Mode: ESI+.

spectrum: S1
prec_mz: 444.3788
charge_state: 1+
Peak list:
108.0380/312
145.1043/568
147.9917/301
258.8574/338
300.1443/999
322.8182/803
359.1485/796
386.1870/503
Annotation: Reads as siloxane background ion. A better scan would help confirm this. (p = 0.93). Elutes at 9.9 min.

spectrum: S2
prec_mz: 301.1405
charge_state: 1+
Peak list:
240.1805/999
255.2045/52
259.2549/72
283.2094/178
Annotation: The ion is C16H22NaO4+. This ion alone may not settle the call. Elutes at 9.7 min.

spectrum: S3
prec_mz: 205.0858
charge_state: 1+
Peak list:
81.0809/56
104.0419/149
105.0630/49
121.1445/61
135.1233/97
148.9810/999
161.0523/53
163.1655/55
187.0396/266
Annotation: The ion is C12H13O3+. A better scan would help confirm this. Some main peaks are unassigned, so the spectrum may be mixed. Elutes at 9.4 min.

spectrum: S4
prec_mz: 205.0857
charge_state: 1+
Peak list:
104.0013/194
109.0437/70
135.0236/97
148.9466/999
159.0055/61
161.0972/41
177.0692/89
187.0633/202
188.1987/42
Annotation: Best ion formula, uncertain: C12H13O3+. A better scan would help confirm this. Some main peaks are unassigned, so the spectrum may be mixed. Elutes at 10.5 min.

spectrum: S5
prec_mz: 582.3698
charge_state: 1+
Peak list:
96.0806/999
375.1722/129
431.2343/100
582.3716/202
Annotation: Small ions: 96.0806 C6H10N+. Candidate ion formulas, none certain: C35H53NO4P+ 0.24. Elutes at 10.3 min.

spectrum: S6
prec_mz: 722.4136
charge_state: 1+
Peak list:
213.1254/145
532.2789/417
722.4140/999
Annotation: Tentatively Antioxidant TH-1790, Cc1cc(C(C)(C)C)c(O)c(C)c1Cn1c(=O)n(Cc2c(C)cc(C(C)(C)C)c(O)c2C)c(=O)n(Cc2c(C)cc(C(C)(C)C)c(O)c2C)c1=O (C42H57N3O6, [M+Na]+). (p = 0.57). Elutes at 10.5 min.
Fragment ions: 213.1254 C13H18NaO+; 722.4140 precursor
Ranked candidates for C42H57N3O6 [M+Na]+: 57% Antioxidant TH-1790, Cc1cc(C(C)(C)C)c(O)c(C)c1Cn1c(=O)n(Cc2c(C)cc(C(C)(C)C)c(O)c2C)c(=O)n(Cc2c(C)cc(C(C)(C)C)c(O)c2C)c1=O; 4% CCc1cc(Cn2c(=O)n(Cc3cc(CC)c(O)c(C(C)(C)C)c3)c(=O)n(Cc3cc(CC)c(O)c(C(C)(C)C)c3)c2=O)cc(C(C)(C)C)c1O; 4% CC(C)c1cc(Cn2c(=O)n(Cc3cc(C(C)C)c(O)c(C(C)C)c3)c(=O)n(Cc3cc(C(C)C)c(O)c(C(C)C)c3)c2=O)cc(C(C)C)c1O; 35% none of these

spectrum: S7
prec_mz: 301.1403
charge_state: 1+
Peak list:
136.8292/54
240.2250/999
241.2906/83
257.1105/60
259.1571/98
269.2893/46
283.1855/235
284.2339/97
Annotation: The ion is C16H22NaO4+. This ion alone may not settle the call. Elutes at 9.3 min.

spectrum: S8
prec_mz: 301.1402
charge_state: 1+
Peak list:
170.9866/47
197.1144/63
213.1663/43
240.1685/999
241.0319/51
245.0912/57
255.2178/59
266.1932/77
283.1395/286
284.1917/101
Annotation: Best ion formula, uncertain: C16H22NaO4+. A better scan would help confirm this. Elutes at 10.8 min.

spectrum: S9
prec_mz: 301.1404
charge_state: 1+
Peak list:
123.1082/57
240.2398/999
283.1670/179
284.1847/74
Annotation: Best ion formula, uncertain: C16H22NaO4+. A better scan would help confirm this. Elutes at 10.3 min.

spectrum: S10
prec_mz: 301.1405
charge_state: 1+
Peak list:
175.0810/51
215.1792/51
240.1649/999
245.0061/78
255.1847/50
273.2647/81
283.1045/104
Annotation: The ion is C16H22NaO4+. This ion alone may not settle the call. Elutes at 10.5 min.

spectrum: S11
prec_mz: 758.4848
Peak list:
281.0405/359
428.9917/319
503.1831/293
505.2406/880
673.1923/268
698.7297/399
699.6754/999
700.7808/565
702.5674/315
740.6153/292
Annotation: Best ion formula, uncertain: C44H64N5O6+. This ion alone may not settle the call. Elutes at 10.6 min.

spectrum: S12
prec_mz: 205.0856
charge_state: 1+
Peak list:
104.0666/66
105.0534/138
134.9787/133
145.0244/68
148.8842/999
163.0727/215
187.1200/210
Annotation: Best ion formula, uncertain: C12H13O3+. A better scan would help confirm this. Some main peaks are unassigned, so the spectrum may be mixed. Elutes at 9.9 min.

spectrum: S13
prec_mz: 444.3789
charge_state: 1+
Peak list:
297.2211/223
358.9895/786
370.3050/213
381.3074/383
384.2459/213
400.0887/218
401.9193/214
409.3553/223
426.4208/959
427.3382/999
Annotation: Reads as siloxane background ion. A better scan would help confirm this. (p = 0.93). Elutes at 10.2 min.

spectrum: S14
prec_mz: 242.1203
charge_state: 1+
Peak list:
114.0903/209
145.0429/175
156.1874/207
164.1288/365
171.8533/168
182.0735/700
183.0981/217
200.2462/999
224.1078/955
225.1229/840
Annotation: Best ion formula, uncertain: C12H20NO2S+. A better scan would help confirm this. Some main peaks are unassigned, so the spectrum may be mixed. Elutes at 10.4 min.

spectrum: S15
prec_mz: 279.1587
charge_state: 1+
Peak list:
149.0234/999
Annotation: Tentatively Dibutyl phthalate, CCCCOC(=O)c1ccccc1C(=O)OCCCC or a related isomer (C16H22O4, [M+H]+). Class: Benzene and substituted derivatives. (p = 0.52). Elutes at 9.5 min.
Fragment ions: 149.0234 C8H5O3+
Ranked candidates for C16H22O4 [M+H]+: 52% Dibutyl phthalate, CCCCOC(=O)c1ccccc1C(=O)OCCCC; 7% Diisobutyl phthalate, CC(C)COC(=O)c1ccccc1C(=O)OCC(C)C; 5% MEHP, CCCCC(CC)COC(=O)c1ccccc1C(=O)O; 36% none of these

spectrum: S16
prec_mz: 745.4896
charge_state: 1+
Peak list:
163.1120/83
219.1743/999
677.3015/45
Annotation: Best ion formula, uncertain: C44H65N4O6+. This ion alone may not settle the call. (p = 0.61). Elutes at 10.9 min.
Fragment ions: 163.1120 C11H15O+; 219.1743 C15H23O+

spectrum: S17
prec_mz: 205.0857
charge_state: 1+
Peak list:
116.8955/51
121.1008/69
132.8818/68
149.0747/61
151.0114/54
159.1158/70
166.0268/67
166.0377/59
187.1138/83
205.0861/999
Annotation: Best ion formula, uncertain: C12H13O3+. A better scan would help confirm this. Elutes at 10.5 min.

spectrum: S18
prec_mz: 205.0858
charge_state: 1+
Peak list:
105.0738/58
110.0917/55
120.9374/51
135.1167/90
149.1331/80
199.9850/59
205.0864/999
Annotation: Best ion formula, uncertain: C12H13O3+. A better scan would help confirm this. Elutes at 10.6 min.

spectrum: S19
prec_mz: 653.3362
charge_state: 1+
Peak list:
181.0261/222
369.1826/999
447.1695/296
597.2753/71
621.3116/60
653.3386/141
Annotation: Candidate ion formulas, none certain: C34H55O8P2+ 0.17. Elutes at 9.8 min.

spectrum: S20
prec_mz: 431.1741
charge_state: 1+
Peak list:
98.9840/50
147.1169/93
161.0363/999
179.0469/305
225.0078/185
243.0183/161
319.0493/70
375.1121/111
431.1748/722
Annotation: Best ion formula, uncertain: C20H33O6P2+. (p = 0.52). Elutes at 10.0 min.
Fragment ions: 147.1169 C11H15+; 161.0363 C6H10O3P+; 225.0078 C6H11O5P2+; 243.0183 C6H13O6P2+; 319.0493 C12H17O6P2+; 375.1121 C16H25O6P2+ (C4H8 lost); 431.1748 precursor
Ranked candidates for C20H32O6P2 [M+H]+: 18% COP1OCC2(CO1)COP(Oc1ccc(C(C)(C)C)cc1C(C)(C)C)OC2 (in silico); 82% none of these

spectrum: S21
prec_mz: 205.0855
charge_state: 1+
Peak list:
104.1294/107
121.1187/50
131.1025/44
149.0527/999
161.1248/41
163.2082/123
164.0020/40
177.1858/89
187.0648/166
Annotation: Best ion formula, uncertain: C12H13O3+. A better scan would help confirm this. Some main peaks are unassigned, so the spectrum may be mixed. Elutes at 10.9 min.

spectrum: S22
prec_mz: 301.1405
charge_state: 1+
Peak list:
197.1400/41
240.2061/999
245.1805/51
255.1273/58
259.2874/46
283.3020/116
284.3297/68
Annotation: Best ion formula, uncertain: C16H22NaO4+. A better scan would help confirm this. Elutes at 10.1 min.

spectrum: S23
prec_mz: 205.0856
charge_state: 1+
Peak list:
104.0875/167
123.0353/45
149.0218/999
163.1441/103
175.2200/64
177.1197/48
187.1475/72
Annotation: The ion is C12H13O3+. A better scan would help confirm this. Some main peaks are unassigned, so the spectrum may be mixed. Elutes at 10.3 min.

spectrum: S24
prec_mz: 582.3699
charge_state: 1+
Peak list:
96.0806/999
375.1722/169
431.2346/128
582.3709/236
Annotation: Small ions: 96.0806 C6H10N+. Candidate ion formulas, none certain: C35H53NO4P+ 0.22. Elutes at 10.1 min.

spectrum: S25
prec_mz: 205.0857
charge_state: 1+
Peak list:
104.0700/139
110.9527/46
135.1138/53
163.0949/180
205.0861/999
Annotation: Best ion formula, uncertain: C12H13O3+. A better scan would help confirm this. Elutes at 10.1 min.

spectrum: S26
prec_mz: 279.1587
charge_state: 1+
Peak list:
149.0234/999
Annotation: Tentatively Dibutyl phthalate, CCCCOC(=O)c1ccccc1C(=O)OCCCC or a related isomer (C16H22O4, [M+H]+). (p = 0.52). Elutes at 10.5 min.
Fragment ions: 149.0234 C8H5O3+
Ranked candidates for C16H22O4 [M+H]+: 52% Dibutyl phthalate, CCCCOC(=O)c1ccccc1C(=O)OCCCC; 7% Diisobutyl phthalate, CC(C)COC(=O)c1ccccc1C(=O)OCC(C)C; 5% MEHP, CCCCC(CC)COC(=O)c1ccccc1C(=O)O; 36% none of these

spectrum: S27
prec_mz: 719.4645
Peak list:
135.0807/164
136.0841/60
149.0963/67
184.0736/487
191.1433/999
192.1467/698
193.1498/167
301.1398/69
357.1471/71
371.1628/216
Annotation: Small ions: 149.0963 C10H13O+, 135.0807 C9H11O+. Elutes at 10.5 min.

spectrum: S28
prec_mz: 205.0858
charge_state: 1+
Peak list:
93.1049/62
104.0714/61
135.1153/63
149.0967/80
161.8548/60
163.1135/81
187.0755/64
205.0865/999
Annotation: The ion is C12H13O3+. A better scan would help confirm this. Elutes at 9.4 min.

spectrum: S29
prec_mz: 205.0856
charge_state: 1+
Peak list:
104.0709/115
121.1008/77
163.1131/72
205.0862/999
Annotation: Best ion formula, uncertain: C12H13O3+. A better scan would help confirm this. Elutes at 10.3 min.

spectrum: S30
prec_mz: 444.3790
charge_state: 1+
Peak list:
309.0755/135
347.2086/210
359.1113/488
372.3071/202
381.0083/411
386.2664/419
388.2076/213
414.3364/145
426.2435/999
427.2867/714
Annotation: Reads as siloxane background ion. A better scan would help confirm this. (p = 0.93). Elutes at 9.7 min.

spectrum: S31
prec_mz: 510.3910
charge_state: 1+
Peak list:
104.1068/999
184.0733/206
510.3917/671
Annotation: Probably LPC O-18:0, C26H56NO6P, as [M+H]+. (p = 0.75). Elutes at 10.0 min.
Fragment ions: 104.1068 C5H14NO+; 184.0733 C5H15NO4P+; 510.3917 precursor

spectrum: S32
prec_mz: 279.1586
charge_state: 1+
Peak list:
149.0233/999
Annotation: Tentatively Dibutyl phthalate, CCCCOC(=O)c1ccccc1C(=O)OCCCC or a related isomer (C16H22O4, [M+H]+). (p = 0.52). Elutes at 10.8 min.
Fragment ions: 149.0233 C8H5O3+
Ranked candidates for C16H22O4 [M+H]+: 52% Dibutyl phthalate, CCCCOC(=O)c1ccccc1C(=O)OCCCC; 7% Diisobutyl phthalate, CC(C)COC(=O)c1ccccc1C(=O)OCC(C)C; 5% MEHP, CCCCC(CC)COC(=O)c1ccccc1C(=O)O; 36% none of these

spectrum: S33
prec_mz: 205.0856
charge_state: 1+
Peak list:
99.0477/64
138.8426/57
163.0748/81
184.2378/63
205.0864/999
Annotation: Likely formula C12H12O3 ([M+H]+, ion C12H13O3+). Elutes at 9.6 min.

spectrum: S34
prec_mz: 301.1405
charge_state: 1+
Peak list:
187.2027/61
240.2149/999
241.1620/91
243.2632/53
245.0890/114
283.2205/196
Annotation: Best ion formula, uncertain: C16H22NaO4+. A better scan would help confirm this. Elutes at 11.0 min.

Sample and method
Organism: Homo sapiens
Mass spectrometer: LTQ Velos ETD
Sample: clinical group: undiagnosed disease network participant (proband or relative); method: LC-MS/MS lipidomics positive mode; material: blood plasma
Data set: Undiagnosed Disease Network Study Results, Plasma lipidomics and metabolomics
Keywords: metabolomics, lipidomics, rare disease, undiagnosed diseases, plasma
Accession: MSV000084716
